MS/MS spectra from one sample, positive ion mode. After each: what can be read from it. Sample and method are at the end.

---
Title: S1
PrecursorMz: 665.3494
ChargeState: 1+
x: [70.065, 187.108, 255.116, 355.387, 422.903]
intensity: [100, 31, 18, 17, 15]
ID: Fragments with one fitting formula: 70.065 C4H8N+. Ranked ion formulas (unconfirmed): C41H50N2O4P+ (71% of fragment height). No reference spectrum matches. tR 436 s. Energy setting: 50.

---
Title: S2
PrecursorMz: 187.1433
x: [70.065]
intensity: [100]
ann: ["C4H8N+"]
ID: Tentative composition C9H19N2O2+. This ion alone may not settle the call. The spectrum may be mixed. tR 483 s. Energy setting: 50.

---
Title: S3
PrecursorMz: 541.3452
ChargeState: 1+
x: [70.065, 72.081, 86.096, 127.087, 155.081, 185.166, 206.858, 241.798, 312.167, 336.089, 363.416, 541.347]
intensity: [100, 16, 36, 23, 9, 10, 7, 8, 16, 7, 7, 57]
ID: Fragments with one fitting formula: 155.081 C7H11N2O2+, 127.087 C6H11N2O+, 86.096 C5H12N+, 72.081 C4H10N+, 70.065 C4H8N+. No confident formula. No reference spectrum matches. tR 536 s. Energy setting: 50.

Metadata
Mass spectrometer: Thermo Orbitrap Exploris 240
Run type: pooled QC
Run details: material: Bacterial cells
Title: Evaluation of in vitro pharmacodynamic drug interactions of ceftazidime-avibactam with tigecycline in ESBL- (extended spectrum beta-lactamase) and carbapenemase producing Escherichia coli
